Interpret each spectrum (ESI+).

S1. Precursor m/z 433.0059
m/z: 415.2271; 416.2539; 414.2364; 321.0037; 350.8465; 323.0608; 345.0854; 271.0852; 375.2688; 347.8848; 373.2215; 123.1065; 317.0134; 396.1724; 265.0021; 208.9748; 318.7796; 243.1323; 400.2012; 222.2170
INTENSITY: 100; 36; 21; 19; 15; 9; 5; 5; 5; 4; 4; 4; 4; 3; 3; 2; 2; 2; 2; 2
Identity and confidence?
Probably not a sample metabolite as such: salt cluster ion, C10H15O10Na6+. This scan alone may not settle the call. (p = 0.67). Retention time: 2.9 min.

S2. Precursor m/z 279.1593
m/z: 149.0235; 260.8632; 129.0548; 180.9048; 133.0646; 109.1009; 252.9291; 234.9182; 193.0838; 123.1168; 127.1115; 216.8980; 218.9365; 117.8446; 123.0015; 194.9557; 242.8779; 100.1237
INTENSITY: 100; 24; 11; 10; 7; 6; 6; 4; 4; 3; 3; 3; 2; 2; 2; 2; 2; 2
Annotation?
Likely formula C16H22O4 ([M+H]+, ion C16H23O4+). Likely class: Benzene and substituted derivatives. (p = 0.84). Retention time: 3.8 min.
Structure candidates for C16H22O4 [M+H]+, most likely first: Dibutyl phthalate, CCCCOC(=O)c1ccccc1C(=O)OCCCC: 30%; MEHP, CCCCC(CC)COC(=O)c1ccccc1C(=O)O: 11%; Diisobutyl phthalate, CC(C)COC(=O)c1ccccc1C(=O)OCC(C)C: 10%; Octyl hydrogen phthalate, CCCCCCCCOC(=O)c1ccccc1C(=O)O: 6%; something else: 43%
Fragment ions: 109.1009: C8H13+; 129.0548: C6H9O3+; 133.0646: C9H9O+; 149.0235: C8H5O3+

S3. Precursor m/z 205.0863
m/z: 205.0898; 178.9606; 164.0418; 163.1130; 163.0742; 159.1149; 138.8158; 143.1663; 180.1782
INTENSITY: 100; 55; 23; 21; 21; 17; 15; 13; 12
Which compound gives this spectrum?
Ion formula probably C12H13O3+. This scan alone may not settle the call. Retention time: 3.6 min.

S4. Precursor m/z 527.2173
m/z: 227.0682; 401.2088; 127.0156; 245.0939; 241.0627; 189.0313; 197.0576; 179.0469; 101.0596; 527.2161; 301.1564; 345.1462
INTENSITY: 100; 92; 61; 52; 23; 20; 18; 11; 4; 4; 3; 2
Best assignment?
Likely formula C22H40O10P2 ([M+H]+, ion C22H41O10P2+). (p = 0.81). Retention time: 4.1 min.
Structure candidates for C22H40O10P2 [M+H]+, most likely first: COP(=O)(OC)OCC(CO)(CO)COP(=O)(OC)Oc1ccc(C(C)(C)C)cc1C(C)(C)C (in silico): 14%; something else: 86%
Fragment ions: 101.0596: C5H9O2+; 127.0156: C2H8O4P+; 179.0469: C6H12O4P+; 189.0313: C7H10O4P+; 197.0576: C6H14O5P+; 227.0682: C7H16O6P+; 241.0627: C11H14O4P+; 245.0939: C11H18O4P+; 401.2088: C20H34O6P+; 527.2161: C22H41O10P2+ precursor

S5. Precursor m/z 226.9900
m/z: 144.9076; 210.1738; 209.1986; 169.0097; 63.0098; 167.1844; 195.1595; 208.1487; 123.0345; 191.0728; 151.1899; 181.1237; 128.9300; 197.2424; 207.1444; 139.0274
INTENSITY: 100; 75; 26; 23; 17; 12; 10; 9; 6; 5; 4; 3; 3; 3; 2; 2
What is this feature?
Reads as inorganic or metal-containing ion. This scan alone may not settle the call. (p = 0.78). Retention time: 2.8 min.

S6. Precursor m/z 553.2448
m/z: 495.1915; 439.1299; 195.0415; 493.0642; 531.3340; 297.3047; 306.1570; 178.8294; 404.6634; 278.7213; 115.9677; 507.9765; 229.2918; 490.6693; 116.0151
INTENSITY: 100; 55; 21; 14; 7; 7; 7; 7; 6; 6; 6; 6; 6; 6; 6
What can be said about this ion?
Tentatively DDR1-IN-1, CCN1CCN(Cc2ccc(C(=O)Nc3ccc(C)c(Oc4ccc5c(c4)CC(=O)N5)c3)cc2C(F)(F)F)CC1 (C30H31F3N4O3, [M+H]+). This scan alone may not settle the call. (p = 0.61). Retention time: 3.9 min.
Structure candidates for C30H31F3N4O3 [M+H]+, most likely first: DDR1-IN-1, CCN1CCN(Cc2ccc(C(=O)Nc3ccc(C)c(Oc4ccc5c(c4)CC(=O)N5)c3)cc2C(F)(F)F)CC1: 61%; something else: 39%
Fragment ions: 195.0415: C11H6F3+; 439.1299: C27H16F3N3+•; 495.1915: C28H26F3N2O3+

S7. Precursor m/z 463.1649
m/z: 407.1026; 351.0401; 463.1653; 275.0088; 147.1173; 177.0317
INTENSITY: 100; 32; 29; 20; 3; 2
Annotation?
Losses from the precursor: C4H8 to 407.1026. Formula candidates: C21H27N4O6S+, score 0.16. Retention time: 4.3 min.

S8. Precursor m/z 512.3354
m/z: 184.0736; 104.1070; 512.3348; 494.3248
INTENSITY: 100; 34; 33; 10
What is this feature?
A weak lead: LPC 16:0;O, C24H50NO8P, [M+H]+. (p = 0.99). Retention time: 3.6 min.
Fragment ions: 104.1070: C5H14NO+; 184.0736: C5H15NO4P+; 494.3248: C24H49NO7P+; 512.3348: C24H51NO8P+ precursor

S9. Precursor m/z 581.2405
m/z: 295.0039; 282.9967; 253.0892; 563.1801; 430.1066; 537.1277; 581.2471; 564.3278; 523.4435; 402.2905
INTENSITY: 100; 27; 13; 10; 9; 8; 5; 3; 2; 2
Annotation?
Ion formula probably C33H33N4O6+. This scan alone may not settle the call. (p = 0.73). Retention time: 3.2 min.
Fragment ions: 253.0892: C19H11N+•

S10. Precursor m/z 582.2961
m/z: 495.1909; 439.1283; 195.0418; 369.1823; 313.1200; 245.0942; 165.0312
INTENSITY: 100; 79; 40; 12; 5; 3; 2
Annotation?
Formula candidates: C26H50NO9P2+, score 0.12. Retention time: 4.3 min.

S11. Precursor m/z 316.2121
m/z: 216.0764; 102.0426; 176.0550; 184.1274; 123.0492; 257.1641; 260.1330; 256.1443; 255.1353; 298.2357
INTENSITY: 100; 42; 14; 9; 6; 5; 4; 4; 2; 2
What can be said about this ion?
Composition C16H30NO5+; not identified further. This scan alone may not settle the call. Much of the strong signal is not assigned to this ion. Retention time: 3.1 min.

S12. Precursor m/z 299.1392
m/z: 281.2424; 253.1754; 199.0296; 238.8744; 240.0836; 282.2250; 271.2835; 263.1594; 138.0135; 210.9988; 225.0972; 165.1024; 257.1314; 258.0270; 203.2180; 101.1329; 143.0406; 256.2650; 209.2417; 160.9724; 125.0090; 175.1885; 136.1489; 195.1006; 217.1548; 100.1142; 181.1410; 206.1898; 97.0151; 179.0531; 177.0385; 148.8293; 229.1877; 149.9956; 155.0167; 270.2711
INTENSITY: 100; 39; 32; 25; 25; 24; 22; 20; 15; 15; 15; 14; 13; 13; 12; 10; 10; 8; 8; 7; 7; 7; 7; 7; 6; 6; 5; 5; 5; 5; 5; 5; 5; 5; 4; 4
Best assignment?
Ion formula probably C17H19N2O3+. This scan alone may not settle the call. Much of the strong signal is not assigned to this ion. Retention time: 3.1 min.

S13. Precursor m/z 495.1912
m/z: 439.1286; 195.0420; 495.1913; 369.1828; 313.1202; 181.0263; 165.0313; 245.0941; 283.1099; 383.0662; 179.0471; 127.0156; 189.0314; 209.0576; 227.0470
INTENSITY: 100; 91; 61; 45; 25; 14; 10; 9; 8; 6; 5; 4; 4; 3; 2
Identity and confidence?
Losses from the precursor: C4H8 to 439.1286. Formula candidates: C21H37O9P2+, score 0.76. The first would be C21H36O9P2 as [M+H]+. If C21H37O9P2+: assigned ions: 439.1286 C17H29O9P2+, 383.0662 C13H21O9P2+, 369.1828 C19H30O5P+, 313.1202 C15H22O5P+, 283.1099 C14H20O4P+, 245.0941 C11H18O4P+, 195.0420 C6H12O5P+, 181.0263 C5H10O5P+, 179.0471 C6H12O4P+, 165.0313 C5H10O4P+, 127.0156 C2H8O4P+. Retention time: 3.8 min.

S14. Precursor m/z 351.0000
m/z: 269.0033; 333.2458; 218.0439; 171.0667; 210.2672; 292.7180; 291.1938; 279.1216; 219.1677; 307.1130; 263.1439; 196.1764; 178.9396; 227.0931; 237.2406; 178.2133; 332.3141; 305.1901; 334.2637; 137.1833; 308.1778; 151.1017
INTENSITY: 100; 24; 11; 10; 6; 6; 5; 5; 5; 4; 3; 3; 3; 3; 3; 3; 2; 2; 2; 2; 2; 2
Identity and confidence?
Probably not a sample metabolite as such: salt cluster ion, C8H12O8Na5+. This scan alone may not settle the call. (p = 0.86). Retention time: 2.9 min.

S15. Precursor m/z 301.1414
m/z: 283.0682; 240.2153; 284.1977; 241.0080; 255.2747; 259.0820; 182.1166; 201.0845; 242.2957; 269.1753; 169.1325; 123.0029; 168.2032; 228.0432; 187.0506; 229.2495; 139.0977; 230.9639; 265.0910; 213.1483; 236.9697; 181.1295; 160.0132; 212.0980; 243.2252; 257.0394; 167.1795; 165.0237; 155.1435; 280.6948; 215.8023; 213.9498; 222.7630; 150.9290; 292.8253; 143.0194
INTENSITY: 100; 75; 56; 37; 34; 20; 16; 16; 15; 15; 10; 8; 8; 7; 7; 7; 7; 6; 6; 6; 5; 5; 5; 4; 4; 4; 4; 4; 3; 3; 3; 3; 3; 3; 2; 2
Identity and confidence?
Ion formula probably C16H22NaO4+. This scan alone may not settle the call. Much of the strong signal is not assigned to this ion. Retention time: 3.0 min.

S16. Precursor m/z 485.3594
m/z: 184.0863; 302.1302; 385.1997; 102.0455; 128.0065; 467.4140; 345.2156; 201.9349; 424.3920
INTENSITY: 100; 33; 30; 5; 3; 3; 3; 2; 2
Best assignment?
Ion formula probably C26H49N2O6+. This scan alone may not settle the call. Much of the strong signal is not assigned to this ion. Retention time: 3.5 min.

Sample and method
Sample origin: Homo sapiens
Instrument: LTQ Velos ETD
Material: blood plasma
Method: LC-MS/MS lipidomics, positive mode
Clinical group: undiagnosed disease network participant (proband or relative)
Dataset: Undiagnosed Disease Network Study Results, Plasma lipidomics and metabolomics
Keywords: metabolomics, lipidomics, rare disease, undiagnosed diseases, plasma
